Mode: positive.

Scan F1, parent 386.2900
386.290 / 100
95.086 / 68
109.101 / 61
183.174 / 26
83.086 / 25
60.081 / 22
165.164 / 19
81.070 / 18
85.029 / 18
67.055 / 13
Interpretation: C21H40NO5+; most likely C21H39NO5 as [M+H]+. No structure assigned. Estimated probability 0.84. Elutes at 4.5 min.
Annotated peaks: 60.081 C3H10N+; 67.055 C5H7+; 81.070 C6H9+; 83.086 C6H11+; 85.029 C4H5O2+; 95.086 C7H11+; 109.101 C8H13+; 165.164 C12H21+; 183.174 C12H23O+; 386.290 precursor

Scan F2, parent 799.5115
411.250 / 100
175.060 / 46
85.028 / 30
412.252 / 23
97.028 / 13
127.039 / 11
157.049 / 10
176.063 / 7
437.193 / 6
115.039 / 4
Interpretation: Tentative composition C48H72NaO8+. Estimated probability 0.77. Elutes at 4.9 min.
Annotated peaks: 85.028 C4H5O2+; 97.028 C5H5O2+; 127.039 C6H7O3+; 157.049 C7H9O4+; 175.060 C7H11O5+

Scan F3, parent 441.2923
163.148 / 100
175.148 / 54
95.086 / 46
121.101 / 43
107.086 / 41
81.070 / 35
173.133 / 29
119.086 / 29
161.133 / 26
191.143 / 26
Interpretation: By mass alone: 173.133 C13H17+, 163.148 C12H19+, 161.133 C12H17+, 121.101 C9H13+, 119.086 C9H11+, 107.086 C8H11+, 95.086 C7H11+, 81.070 C6H9+. Ranked ion formulas (unconfirmed): C29H42ClO+ (score 0.09, explains 100%). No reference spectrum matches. Elutes at 4.1 min.

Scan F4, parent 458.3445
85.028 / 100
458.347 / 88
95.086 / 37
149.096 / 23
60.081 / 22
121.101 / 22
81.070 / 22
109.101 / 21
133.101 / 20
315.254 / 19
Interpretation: A weak lead: CAR 18:1;O2, C25H47NO6, [M+H]+. Estimated probability 0.77. Elutes at 4.8 min.
Annotated peaks: 60.081 C3H10N+; 81.070 C6H9+; 85.028 C4H5O2+; 95.086 C7H11+; 109.101 C8H13+; 121.101 C9H13+; 133.101 C10H13+; 149.096 C10H13O+; 315.254 C18H35O4+; 458.347 precursor

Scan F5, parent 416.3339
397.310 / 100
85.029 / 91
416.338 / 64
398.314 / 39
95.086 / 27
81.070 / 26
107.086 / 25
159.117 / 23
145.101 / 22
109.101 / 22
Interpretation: Tentative composition C23H46NO5+. Estimated probability 0.63. Elutes at 4.4 min.
Annotated peaks: 81.070 C6H9+; 85.029 C4H5O2+; 95.086 C7H11+; 107.086 C8H11+; 109.101 C8H13+; 145.101 C11H13+; 159.117 C12H15+; 416.338 precursor

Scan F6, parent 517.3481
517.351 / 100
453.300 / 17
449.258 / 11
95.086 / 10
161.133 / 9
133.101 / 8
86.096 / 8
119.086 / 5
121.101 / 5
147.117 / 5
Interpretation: By mass alone: 161.133 C12H17+, 147.117 C11H15+, 133.101 C10H13+, 121.101 C9H13+, 119.086 C9H11+, 95.086 C7H11+, 86.096 C5H12N+. No formula scored well. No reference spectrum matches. Elutes at 4.5 min.

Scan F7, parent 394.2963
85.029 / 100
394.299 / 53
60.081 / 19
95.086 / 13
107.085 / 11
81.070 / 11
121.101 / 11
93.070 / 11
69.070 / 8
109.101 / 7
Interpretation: Ranked ion formulas (unconfirmed): C23H40NO4+ (score 0.55, explains 93%). If C23H40NO4+: assigned ions: 121.101 C9H13+, 109.101 C8H13+, 107.085 C8H11+, 95.086 C7H11+, 93.070 C7H9+, 85.029 C4H5O2+, 81.070 C6H9+, 69.070 C5H9+, 60.081 C3H10N+. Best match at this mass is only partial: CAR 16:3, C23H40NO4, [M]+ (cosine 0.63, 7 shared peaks). Elutes at 4.9 min.

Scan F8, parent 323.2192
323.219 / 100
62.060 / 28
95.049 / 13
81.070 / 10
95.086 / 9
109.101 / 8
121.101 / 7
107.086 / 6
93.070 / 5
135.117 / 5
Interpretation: By mass alone: 121.101 C9H13+, 109.101 C8H13+, 107.086 C8H11+, 95.086 C7H11+, 93.070 C7H9+, 81.070 C6H9+, 62.060 C2H8NO+. Ranked ion formulas (unconfirmed): C14H31N2O6+ (score 0.31, explains 93%). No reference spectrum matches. Elutes at 4.9 min.

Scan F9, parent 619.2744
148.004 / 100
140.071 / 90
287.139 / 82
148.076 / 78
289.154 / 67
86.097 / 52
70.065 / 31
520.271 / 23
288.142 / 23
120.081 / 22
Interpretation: C33H39N4O8+; most likely C33H38N4O8 as [M+H]+. No structure assigned. Likely class: Tetrapyrroles and derivatives. Estimated probability 0.87. Elutes at 3.6 min.
Annotated peaks: 70.065 C4H8N+; 86.097 C5H12N+; 120.081 C8H10N+; 140.071 C7H10NO2+; 148.076 C9H10NO+; 287.139 C16H19N2O3+; 289.154 C16H21N2O3+; 520.271 C31H38NO6+
Ranked candidates for C33H38N4O8 [M+H]+: C=CC1=C(C)C(Cc2[nH]c(C3c4[nH]c(CC5NC(=O)C(C)=C5CCO)c(C)c4C(=O)C3C(=O)O)c(CCC(=O)O)c2C)NC1=O (in silico) 0.19; none of these 0.81

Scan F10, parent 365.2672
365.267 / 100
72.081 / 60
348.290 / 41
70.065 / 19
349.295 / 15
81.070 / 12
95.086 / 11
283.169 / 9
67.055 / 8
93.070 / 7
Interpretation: By mass alone: 95.086 C7H11+, 93.070 C7H9+, 81.070 C6H9+, 72.081 C4H10N+, 70.065 C4H8N+, 67.055 C5H7+. No formula scored well. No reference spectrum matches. Elutes at 4.0 min.

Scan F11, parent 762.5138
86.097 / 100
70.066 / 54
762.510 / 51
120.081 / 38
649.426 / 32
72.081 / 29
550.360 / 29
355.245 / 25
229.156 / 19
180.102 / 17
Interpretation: C37H69N7NaO8+; most likely C37H69N7O8 as [M+Na]+. No structure assigned. Estimated probability 0.89. Elutes at 3.6 min.
Annotated peaks: 70.066 C4H8N+; 72.081 C4H10N+; 86.097 C5H12N+; 120.081 C8H10N+; 180.102 C10H14NO2+; 762.510 precursor

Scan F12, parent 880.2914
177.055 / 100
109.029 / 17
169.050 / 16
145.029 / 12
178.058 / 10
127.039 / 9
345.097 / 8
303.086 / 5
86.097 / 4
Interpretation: [M+NH4]+ of C40H46O21; a weak lead is COc1cc(C=CC(=O)OCC2OC(COC(C)=O)(OC3OC(COC(C)=O)C(O)C(OC(C)=O)C3OC(C)=O)C(OC(=O)C=Cc3ccc(O)c(OC)c3)C2O)ccc1O or something close to it. Likely class: Carboxylic acids and derivatives. Estimated probability 0.53. Elutes at 4.2 min.
Annotated peaks: 109.029 C6H5O2+; 127.039 C6H7O3+; 145.029 C9H5O2+; 169.050 C8H9O4+; 177.055 C10H9O3+; 303.086 C16H15O6+; 345.097 C18H17O7+
Ranked candidates for C40H46O21 [M+NH4]+: COc1cc(C=CC(=O)OCC2OC(COC(C)=O)(OC3OC(COC(C)=O)C(OC(C)=O)C(O)C3OC(C)=O)C(OC(=O)C=Cc3ccc(O)c(OC)c3)C2O)ccc1O 0.30; COc1cc(C=CC(=O)OCC2OC(COC(C)=O)(OC3OC(COC(C)=O)C(O)C(OC(C)=O)C3OC(C)=O)C(OC(=O)C=Cc3ccc(O)c(OC)c3)C2O)ccc1O 0.19; COc1cc(C=CC(=O)OCC2OC(COC(C)=O)(OC3OC(COC(C)=O)C(OC(C)=O)C(OC(C)=O)C3O)C(OC(=O)C=Cc3ccc(O)c(OC)c3)C2O)ccc1O 0.09; none of these 0.42

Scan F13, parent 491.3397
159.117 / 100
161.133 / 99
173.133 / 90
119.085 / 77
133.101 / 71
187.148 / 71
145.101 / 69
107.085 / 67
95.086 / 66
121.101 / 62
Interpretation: By mass alone: 173.133 C13H17+, 161.133 C12H17+, 159.117 C12H15+, 145.101 C11H13+, 133.101 C10H13+, 121.101 C9H13+, 119.085 C9H11+, 107.085 C8H11+, 95.086 C7H11+. No formula scored well. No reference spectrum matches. Elutes at 3.7 min.

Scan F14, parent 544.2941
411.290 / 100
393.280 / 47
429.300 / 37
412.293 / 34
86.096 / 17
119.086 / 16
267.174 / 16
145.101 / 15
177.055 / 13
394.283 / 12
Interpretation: The ion is C27H46NO8S+. Estimated probability 0.97. Elutes at 4.2 min.
Annotated peaks: 119.086 C9H11+; 145.101 C11H13+; 177.055 C10H9O3+; 267.174 C19H23O+; 393.280 C24H41O2S+

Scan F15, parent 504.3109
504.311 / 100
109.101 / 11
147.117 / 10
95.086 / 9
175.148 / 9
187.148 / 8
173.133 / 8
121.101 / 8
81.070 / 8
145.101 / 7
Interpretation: [M+Na]+ of C27H47NO4S; a weak lead is CSCCNC(=O)CCC(C)C1CCC2C3C(O)CC4CC(O)CCC4(C)C3CC(O)C12C or something close to it. This ion alone may not settle the call. Estimated probability 0.51. Elutes at 4.5 min.
Annotated peaks: 81.070 C6H9+; 95.086 C7H11+; 109.101 C8H13+; 121.101 C9H13+; 145.101 C11H13+; 147.117 C11H15+; 173.133 C13H17+; 175.148 C13H19+; 187.148 C14H19+; 504.311 precursor

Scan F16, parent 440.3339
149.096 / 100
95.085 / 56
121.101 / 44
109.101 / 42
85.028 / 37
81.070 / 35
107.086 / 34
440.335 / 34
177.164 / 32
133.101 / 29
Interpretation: Tentative composition C25H46NO5+. This scan alone may not settle the call. Estimated probability 0.63. Elutes at 4.9 min.
Annotated peaks: 81.070 C6H9+; 85.028 C4H5O2+; 95.085 C7H11+; 107.086 C8H11+; 109.101 C8H13+; 121.101 C9H13+; 133.101 C10H13+; 149.096 C10H13O+; 177.164 C13H21+; 440.335 precursor

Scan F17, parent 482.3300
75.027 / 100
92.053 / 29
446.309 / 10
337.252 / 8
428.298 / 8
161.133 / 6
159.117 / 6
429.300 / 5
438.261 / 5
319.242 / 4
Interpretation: Tentatively CSCCNC(=O)CCC(C)C1CCC2C3C(O)C(O)C4CC(O)CCC4(C)C3CCC12C (C27H47NO4S, [M+H]+). Likely class: Steroids and steroid derivatives. Estimated probability 0.57. Elutes at 4.1 min.
Annotated peaks: 75.027 C3H7S+; 92.053 C3H10NS+; 159.117 C12H15+; 161.133 C12H17+; 319.242 C24H31+; 337.252 C24H33O+; 428.298 C27H42NOS+; 446.309 C27H44NO2S+
Ranked candidates for C27H47NO4S [M+H]+: CSCCNC(=O)CCC(C)C1CCC2C3C(O)C(O)C4CC(O)CCC4(C)C3CCC12C 0.57; CSCCNC(=O)CCC(C)C1CCC2C3C(O)CC4CC(O)CCC4(C)C3CC(O)C12C 0.17; none of these 0.26

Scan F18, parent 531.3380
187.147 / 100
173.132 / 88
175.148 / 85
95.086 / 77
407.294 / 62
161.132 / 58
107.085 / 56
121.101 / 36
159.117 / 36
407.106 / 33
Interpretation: By mass alone: 173.132 C13H17+, 161.132 C12H17+, 159.117 C12H15+, 121.101 C9H13+, 107.085 C8H11+, 95.086 C7H11+. No formula scored well. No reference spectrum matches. Elutes at 4.7 min.

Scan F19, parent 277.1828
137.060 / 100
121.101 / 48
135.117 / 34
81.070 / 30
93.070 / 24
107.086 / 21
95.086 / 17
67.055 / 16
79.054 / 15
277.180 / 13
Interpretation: Ranked ion formulas (unconfirmed): C14H29O3S+ (score 0.66, explains 89%). If right, neutral C14H28O3S, [M+H]+. If C14H29O3S+: assigned ions: 135.117 C10H15+, 121.101 C9H13+, 107.086 C8H11+, 95.086 C7H11+, 93.070 C7H9+, 81.070 C6H9+, 79.054 C6H7+, 67.055 C5H7+. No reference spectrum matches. Elutes at 4.4 min.

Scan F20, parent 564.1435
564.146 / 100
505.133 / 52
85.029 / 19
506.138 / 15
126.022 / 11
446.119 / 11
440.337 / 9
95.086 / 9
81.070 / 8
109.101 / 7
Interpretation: By mass alone: 109.101 C8H13+, 95.086 C7H11+, 85.029 C4H5O2+, 81.070 C6H9+. No formula scored well. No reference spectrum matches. Elutes at 4.2 min.

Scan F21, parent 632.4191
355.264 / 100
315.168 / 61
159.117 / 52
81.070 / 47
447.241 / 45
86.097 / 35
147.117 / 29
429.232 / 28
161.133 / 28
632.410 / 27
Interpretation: By mass alone: 161.133 C12H17+, 159.117 C12H15+, 147.117 C11H15+, 86.097 C5H12N+, 81.070 C6H9+. Ranked ion formulas (unconfirmed): C33H64NO6P2+ (score 0.21, explains 100%). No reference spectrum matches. Elutes at 4.0 min.

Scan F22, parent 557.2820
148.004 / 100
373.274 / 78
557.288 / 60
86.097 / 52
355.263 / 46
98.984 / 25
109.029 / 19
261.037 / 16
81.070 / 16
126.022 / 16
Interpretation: By mass alone: 86.097 C5H12N+, 81.070 C6H9+. No formula scored well. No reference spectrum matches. Elutes at 3.6 min.

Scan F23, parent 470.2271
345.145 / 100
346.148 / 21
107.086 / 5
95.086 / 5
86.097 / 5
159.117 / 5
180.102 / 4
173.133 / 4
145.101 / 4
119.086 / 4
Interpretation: By mass alone: 107.086 C8H11+, 95.086 C7H11+. No formula scored well. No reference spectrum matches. Elutes at 3.4 min.

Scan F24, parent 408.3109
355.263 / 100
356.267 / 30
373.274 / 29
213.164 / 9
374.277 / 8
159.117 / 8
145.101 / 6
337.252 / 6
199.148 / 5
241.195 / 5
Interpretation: [M+NH4]+ of C24H38O4; a weak lead is 7alpha-hydroxy-3-oxo-5beta-cholan-24-oate, CC(CCC(=O)O)C1CCC2C3C(O)CC4CC(=O)CCC4(C)C3CCC12C or something close to it. Likely class: Steroids and steroid derivatives. Estimated probability 0.69. Elutes at 3.8 min.
Annotated peaks: 145.101 C11H13+; 159.117 C12H15+; 199.148 C15H19+; 213.164 C16H21+; 337.252 C24H33O+; 355.263 C24H35O2+; 373.274 C24H37O3+
Ranked candidates for C24H38O4 [M+NH4]+: Apocholic acid, CC(CCC(=O)O)C1CCC2=C3CCC4CC(O)CCC4(C)C3CC(O)C21C 0.30; 7alpha-hydroxy-3-oxo-5beta-cholan-24-oate, CC(CCC(=O)O)C1CCC2C3C(O)CC4CC(=O)CCC4(C)C3CCC12C 0.12; none of these 0.58

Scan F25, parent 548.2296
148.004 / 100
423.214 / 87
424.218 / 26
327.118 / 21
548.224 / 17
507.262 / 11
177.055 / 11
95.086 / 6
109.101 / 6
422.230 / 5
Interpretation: Tentative composition C26H39NNaO8S+. This ion alone may not settle the call. Estimated probability 0.54. Elutes at 4.6 min.
Annotated peaks: 95.086 C7H11+; 109.101 C8H13+; 177.055 C10H9O3+; 327.118 C17H20NaO5+; 422.230 C24H33NNaO4+; 423.214 C24H32NaO5+; 548.224 precursor

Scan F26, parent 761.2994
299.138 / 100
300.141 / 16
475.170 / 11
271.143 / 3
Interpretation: Tentative composition C39H45N4O12+. Estimated probability 0.62. Elutes at 4.6 min.
Annotated peaks: 299.138 C17H19N2O3+; 475.170 C23H27N2O9+
Ranked candidates for C39H44N4O12 [M+H]+: Bilirubin glucuronide, C=CC1=C(C)C(=Cc2[nH]c(Cc3[nH]c(C=C4NC(=O)C(C)=C4C=C)c(C)c3CCC(=O)O)c(CCC(=O)OC3OC(C(=O)O)C(O)C(O)C3O)c2C)NC1=O 0.30; mono(glucosyluronic acid)bilirubin, C=CC1=C(C)C(=Cc2[nH]c(Cc3[nH]c(C=C4NC(=O)C(C)=C4C=C)c(C)c3CCC(=O)OC3OC(C(=O)O)C(O)C(O)C3O)c(CCC(=O)O)c2C)NC1=O 0.15; none of these 0.55

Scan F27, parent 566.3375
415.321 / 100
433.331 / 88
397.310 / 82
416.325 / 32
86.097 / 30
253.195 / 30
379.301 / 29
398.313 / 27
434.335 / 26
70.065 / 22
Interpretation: Tentative composition C27H52NO9S+. Likely class: Steroids and steroid derivatives. Estimated probability 0.81. Elutes at 3.5 min.
Annotated peaks: 253.195 C19H25+; 379.301 C24H43OS+; 415.321 C24H47O3S+

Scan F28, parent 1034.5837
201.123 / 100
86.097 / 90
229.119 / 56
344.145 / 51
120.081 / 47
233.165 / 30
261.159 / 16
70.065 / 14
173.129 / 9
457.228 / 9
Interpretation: Tentative composition C49H80N9O15+. Estimated probability 0.59. Elutes at 3.9 min.
Annotated peaks: 70.065 C4H8N+; 86.097 C5H12N+; 120.081 C8H10N+; 173.129 C8H17N2O2+; 201.123 C9H17N2O3+; 233.165 C14H21N2O+; 261.159 C15H21N2O2+

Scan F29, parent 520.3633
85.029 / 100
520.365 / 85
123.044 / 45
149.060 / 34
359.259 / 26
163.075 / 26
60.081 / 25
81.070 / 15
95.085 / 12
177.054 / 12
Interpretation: C30H50NO6+; most likely C30H49NO6 as [M+H]+. No structure assigned. Estimated probability 0.75. Elutes at 4.8 min.
Annotated peaks: 60.081 C3H10N+; 81.070 C6H9+; 85.029 C4H5O2+; 95.085 C7H11+; 123.044 C7H7O2+; 149.060 C9H9O2+; 163.075 C10H11O2+; 177.054 C10H9O3+; 359.259 C23H35O3+; 520.365 precursor
Ranked candidates for C30H49NO6 [M+H]+: C[N+](C)(C)CC(CC(=O)[O-])OC(=O)CCCCCC=CCCCCCCCCCc1cc(O)cc(O)c1 (in silico) 0.18; none of these 0.82

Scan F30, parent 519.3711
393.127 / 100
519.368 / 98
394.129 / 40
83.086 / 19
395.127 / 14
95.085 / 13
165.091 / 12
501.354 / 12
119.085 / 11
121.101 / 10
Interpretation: By mass alone: 121.101 C9H13+, 119.085 C9H11+, 95.085 C7H11+, 83.086 C6H11+. No formula scored well. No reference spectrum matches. Elutes at 4.7 min.

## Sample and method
Organism or sample type: Mus musculus
Mass spectrometer: Q Exactive
Study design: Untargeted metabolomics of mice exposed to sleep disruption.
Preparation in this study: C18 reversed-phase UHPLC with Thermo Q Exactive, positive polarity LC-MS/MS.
Treatment: sleep disruption (group not specified)
Method: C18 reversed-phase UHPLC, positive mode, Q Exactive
Strain: C57BL/6N
Title: ONR MouseStudy
